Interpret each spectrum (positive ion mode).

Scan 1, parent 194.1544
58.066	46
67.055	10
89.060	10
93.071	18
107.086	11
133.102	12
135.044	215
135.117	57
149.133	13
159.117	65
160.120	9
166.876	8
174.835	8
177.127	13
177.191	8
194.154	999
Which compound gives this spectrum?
Likely formula C12H19NO ([M+H]+, ion C12H20NO+). Observed at 9.9 min.

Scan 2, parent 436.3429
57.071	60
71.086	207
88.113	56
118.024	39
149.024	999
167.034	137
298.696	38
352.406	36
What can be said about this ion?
Likely formula C26H42O4 ([M+NH4]+, ion C26H46NO4+). Likely class: Benzene and substituted derivatives. Observed at 10.0 min.
Chance of each structure for C26H42O4 [M+NH4]+: 11% Dinonyl phthalate, CCCCCCCCCOC(=O)c1ccccc1C(=O)OCCCCCCCCC; 5% Octyl decyl phthalate, CCCCCCCCCCOC(=O)c1ccccc1C(=O)OCCCCCCCC; 4% 1-O-heptyl 2-O-undecyl benzene-1,2-dicarboxylate, CCCCCCCCCCCOC(=O)c1ccccc1C(=O)OCCCCCCC; 3% bis(2-ethylheptyl) benzene-1,2-dicarboxylate, CCCCCC(CC)COC(=O)c1ccccc1C(=O)OCC(CC)CCCCC; 77% other
Fragment ions: 57.071 = C4H9+; 71.086 = C5H11+; 149.024 = C8H5O3+; 167.034 = C8H7O4+

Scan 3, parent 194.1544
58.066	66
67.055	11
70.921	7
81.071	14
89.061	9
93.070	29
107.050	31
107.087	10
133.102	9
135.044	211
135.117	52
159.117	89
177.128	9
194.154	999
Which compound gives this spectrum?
Likely formula C12H19NO ([M+H]+, ion C12H20NO+). Observed at 10.0 min.
Fragment ions: 58.066 = C3H8N+ (loss of C9H12O); 67.055 = C5H7+ (loss of C7H13NO); 81.071 = C6H9+ (loss of C6H11NO); 93.070 = C7H9+ (loss of C5H11NO); 107.050 = C7H7O+ (loss of C5H13N); 107.087 = C8H11+ (loss of C4H9NO); 133.102 = C10H13+ (loss of C2H7NO); 135.117 = C10H15+ (loss of C2H5NO); 159.117 = C12H15+ (loss of H2O + NH3); 177.128 = C12H17O+ (loss of NH3); 194.154 = C12H20NO+ (precursor)

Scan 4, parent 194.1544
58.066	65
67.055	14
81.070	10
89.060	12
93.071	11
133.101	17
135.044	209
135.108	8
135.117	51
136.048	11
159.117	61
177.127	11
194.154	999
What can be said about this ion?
Likely formula C12H19NO ([M+H]+, ion C12H20NO+). Observed at 10.2 min.

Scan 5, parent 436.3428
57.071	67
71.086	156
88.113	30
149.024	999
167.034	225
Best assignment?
Likely formula C26H42O4 ([M+NH4]+, ion C26H46NO4+). Observed at 10.3 min.
Chance of each structure for C26H42O4 [M+NH4]+: 11% Dinonyl phthalate, CCCCCCCCCOC(=O)c1ccccc1C(=O)OCCCCCCCCC; 5% Octyl decyl phthalate, CCCCCCCCCCOC(=O)c1ccccc1C(=O)OCCCCCCCC; 4% 1-O-heptyl 2-O-undecyl benzene-1,2-dicarboxylate, CCCCCCCCCCCOC(=O)c1ccccc1C(=O)OCCCCCCC; 3% bis(2-ethylheptyl) benzene-1,2-dicarboxylate, CCCCCC(CC)COC(=O)c1ccccc1C(=O)OCC(CC)CCCCC; 77% other
Fragment ions: 57.071 = C4H9+; 71.086 = C5H11+; 149.024 = C8H5O3+; 167.034 = C8H7O4+

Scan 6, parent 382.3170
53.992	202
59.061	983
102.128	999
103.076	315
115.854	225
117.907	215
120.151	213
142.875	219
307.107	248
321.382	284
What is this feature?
Small ions: 103.076 C5H11O2+, 102.128 C6H16N+. No formula scored well. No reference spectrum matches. Observed at 10.3 min.

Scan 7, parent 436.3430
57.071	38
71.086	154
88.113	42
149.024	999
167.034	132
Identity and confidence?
Likely formula C26H42O4 ([M+NH4]+, ion C26H46NO4+). Observed at 10.4 min.
Chance of each structure for C26H42O4 [M+NH4]+: 11% Dinonyl phthalate, CCCCCCCCCOC(=O)c1ccccc1C(=O)OCCCCCCCCC; 5% Octyl decyl phthalate, CCCCCCCCCCOC(=O)c1ccccc1C(=O)OCCCCCCCC; 4% 1-O-heptyl 2-O-undecyl benzene-1,2-dicarboxylate, CCCCCCCCCCCOC(=O)c1ccccc1C(=O)OCCCCCCC; 3% bis(2-ethylheptyl) benzene-1,2-dicarboxylate, CCCCCC(CC)COC(=O)c1ccccc1C(=O)OCC(CC)CCCCC; 77% other
Fragment ions: 71.086 = C5H11+; 149.024 = C8H5O3+; 167.034 = C8H7O4+

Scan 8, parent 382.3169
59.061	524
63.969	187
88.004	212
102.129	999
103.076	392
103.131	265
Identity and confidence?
Small ions: 103.076 C5H11O2+, 102.129 C6H16N+. No formula scored well. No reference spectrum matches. Observed at 10.4 min.

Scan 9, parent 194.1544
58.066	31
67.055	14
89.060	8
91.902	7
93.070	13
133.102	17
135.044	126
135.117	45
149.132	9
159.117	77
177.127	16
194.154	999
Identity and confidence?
Likely formula C12H19NO ([M+H]+, ion C12H20NO+). Observed at 10.5 min.
Fragment ions: 58.066 = C3H8N+ (loss of C9H12O); 67.055 = C5H7+ (loss of C7H13NO); 93.070 = C7H9+ (loss of C5H11NO); 133.102 = C10H13+ (loss of C2H7NO); 135.117 = C10H15+ (loss of C2H5NO); 149.132 = C11H17+ (loss of CH3NO); 159.117 = C12H15+ (loss of H2O + NH3); 177.127 = C12H17O+ (loss of NH3); 194.154 = C12H20NO+ (precursor)

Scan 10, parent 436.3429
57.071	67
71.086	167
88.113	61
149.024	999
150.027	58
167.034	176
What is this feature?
Likely formula C26H42O4 ([M+NH4]+, ion C26H46NO4+). Observed at 10.5 min.
Chance of each structure for C26H42O4 [M+NH4]+: 11% Dinonyl phthalate, CCCCCCCCCOC(=O)c1ccccc1C(=O)OCCCCCCCCC; 5% Octyl decyl phthalate, CCCCCCCCCCOC(=O)c1ccccc1C(=O)OCCCCCCCC; 4% 1-O-heptyl 2-O-undecyl benzene-1,2-dicarboxylate, CCCCCCCCCCCOC(=O)c1ccccc1C(=O)OCCCCCCC; 3% bis(2-ethylheptyl) benzene-1,2-dicarboxylate, CCCCCC(CC)COC(=O)c1ccccc1C(=O)OCC(CC)CCCCC; 77% other
Fragment ions: 57.071 = C4H9+; 71.086 = C5H11+; 149.024 = C8H5O3+; 167.034 = C8H7O4+

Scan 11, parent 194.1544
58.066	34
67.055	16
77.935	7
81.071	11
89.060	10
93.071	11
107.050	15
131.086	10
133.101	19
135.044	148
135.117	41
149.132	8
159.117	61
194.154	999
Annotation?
Likely formula C12H19NO ([M+H]+, ion C12H20NO+). Observed at 10.6 min.
Fragment ions: 58.066 = C3H8N+ (loss of C9H12O); 67.055 = C5H7+ (loss of C7H13NO); 81.071 = C6H9+ (loss of C6H11NO); 93.071 = C7H9+ (loss of C5H11NO); 107.050 = C7H7O+ (loss of C5H13N); 131.086 = C10H11+ (loss of C2H9NO); 133.101 = C10H13+ (loss of C2H7NO); 135.117 = C10H15+ (loss of C2H5NO); 149.132 = C11H17+ (loss of CH3NO); 159.117 = C12H15+ (loss of H2O + NH3); 194.154 = C12H20NO+ (precursor)

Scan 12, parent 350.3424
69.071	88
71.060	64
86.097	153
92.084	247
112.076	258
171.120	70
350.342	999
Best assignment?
Likely formula C23H43NO ([M+H]+, ion C23H44NO+). Likely class: Piperidines. Observed at 10.7 min.
Fragment ions: 69.071 = C5H9+; 86.097 = C5H12N+; 112.076 = C6H10NO+; 350.342 = C23H44NO+ (precursor)

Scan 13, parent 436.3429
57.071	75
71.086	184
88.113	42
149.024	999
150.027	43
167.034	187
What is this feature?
Likely formula C26H42O4 ([M+NH4]+, ion C26H46NO4+). Likely class: Benzene and substituted derivatives. Observed at 10.7 min.
Chance of each structure for C26H42O4 [M+NH4]+: 11% Dinonyl phthalate, CCCCCCCCCOC(=O)c1ccccc1C(=O)OCCCCCCCCC; 5% Octyl decyl phthalate, CCCCCCCCCCOC(=O)c1ccccc1C(=O)OCCCCCCCC; 4% 1-O-heptyl 2-O-undecyl benzene-1,2-dicarboxylate, CCCCCCCCCCCOC(=O)c1ccccc1C(=O)OCCCCCCC; 3% bis(2-ethylheptyl) benzene-1,2-dicarboxylate, CCCCCC(CC)COC(=O)c1ccccc1C(=O)OCC(CC)CCCCC; 77% other
Fragment ions: 57.071 = C4H9+; 71.086 = C5H11+; 149.024 = C8H5O3+; 167.034 = C8H7O4+

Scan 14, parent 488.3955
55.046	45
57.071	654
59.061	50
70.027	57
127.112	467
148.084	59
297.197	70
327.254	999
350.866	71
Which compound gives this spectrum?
Ion formula probably C27H54NO6+. Observed at 10.8 min.
Fragment ions: 57.071 = C4H9+; 127.112 = C8H15O+; 327.254 = C19H35O4+ (loss of C8H19NO2)

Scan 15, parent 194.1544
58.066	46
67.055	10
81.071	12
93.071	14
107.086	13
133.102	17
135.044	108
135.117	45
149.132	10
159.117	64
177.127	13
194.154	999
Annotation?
Likely formula C12H19NO ([M+H]+, ion C12H20NO+). Observed at 10.8 min.
Fragment ions: 58.066 = C3H8N+ (loss of C9H12O); 67.055 = C5H7+ (loss of C7H13NO); 81.071 = C6H9+ (loss of C6H11NO); 93.071 = C7H9+ (loss of C5H11NO); 107.086 = C8H11+ (loss of C4H9NO); 133.102 = C10H13+ (loss of C2H7NO); 135.117 = C10H15+ (loss of C2H5NO); 149.132 = C11H17+ (loss of CH3NO); 159.117 = C12H15+ (loss of H2O + NH3); 177.127 = C12H17O+ (loss of NH3); 194.154 = C12H20NO+ (precursor)

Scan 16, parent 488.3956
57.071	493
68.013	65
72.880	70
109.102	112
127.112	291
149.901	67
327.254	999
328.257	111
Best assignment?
Ion formula probably C27H54NO6+. Observed at 10.9 min.
Fragment ions: 57.071 = C4H9+; 109.102 = C8H13+; 127.112 = C8H15O+; 327.254 = C19H35O4+ (loss of C8H19NO2)

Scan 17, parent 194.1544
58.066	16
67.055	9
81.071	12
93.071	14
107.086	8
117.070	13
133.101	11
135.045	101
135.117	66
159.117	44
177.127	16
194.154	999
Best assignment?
Likely formula C12H19NO ([M+H]+, ion C12H20NO+). Observed at 11.0 min.
Fragment ions: 58.066 = C3H8N+ (loss of C9H12O); 67.055 = C5H7+ (loss of C7H13NO); 81.071 = C6H9+ (loss of C6H11NO); 93.071 = C7H9+ (loss of C5H11NO); 107.086 = C8H11+ (loss of C4H9NO); 117.070 = C9H9+ (loss of C3H11NO); 133.101 = C10H13+ (loss of C2H7NO); 135.117 = C10H15+ (loss of C2H5NO); 159.117 = C12H15+ (loss of H2O + NH3); 194.154 = C12H20NO+ (precursor)

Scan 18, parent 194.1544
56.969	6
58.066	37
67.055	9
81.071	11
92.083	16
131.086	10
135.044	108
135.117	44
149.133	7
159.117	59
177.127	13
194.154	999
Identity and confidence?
Likely formula C12H19NO ([M+H]+, ion C12H20NO+). Observed at 11.1 min.
Fragment ions: 58.066 = C3H8N+ (loss of C9H12O); 67.055 = C5H7+ (loss of C7H13NO); 81.071 = C6H9+ (loss of C6H11NO); 131.086 = C10H11+ (loss of C2H9NO); 135.117 = C10H15+ (loss of C2H5NO); 149.133 = C11H17+ (loss of CH3NO); 159.117 = C12H15+ (loss of H2O + NH3); 177.127 = C12H17O+ (loss of NH3); 194.154 = C12H20NO+ (precursor)

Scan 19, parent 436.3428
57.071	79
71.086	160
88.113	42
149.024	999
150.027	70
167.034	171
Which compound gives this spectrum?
Likely formula C26H42O4 ([M+NH4]+, ion C26H46NO4+). Observed at 11.1 min.
Chance of each structure for C26H42O4 [M+NH4]+: 11% Dinonyl phthalate, CCCCCCCCCOC(=O)c1ccccc1C(=O)OCCCCCCCCC; 5% Octyl decyl phthalate, CCCCCCCCCCOC(=O)c1ccccc1C(=O)OCCCCCCCC; 4% 1-O-heptyl 2-O-undecyl benzene-1,2-dicarboxylate, CCCCCCCCCCCOC(=O)c1ccccc1C(=O)OCCCCCCC; 3% bis(2-ethylheptyl) benzene-1,2-dicarboxylate, CCCCCC(CC)COC(=O)c1ccccc1C(=O)OCC(CC)CCCCC; 77% other
Fragment ions: 57.071 = C4H9+; 71.086 = C5H11+; 149.024 = C8H5O3+; 167.034 = C8H7O4+

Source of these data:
Sample origin: Homo sapiens
Extract: chloroform/methanol (2:1)
Method: positive mode (ESI+)
Material: plasma
Study: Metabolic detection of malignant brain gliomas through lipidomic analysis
Tags: Malignant brain gliomas, Lipidomics
Repository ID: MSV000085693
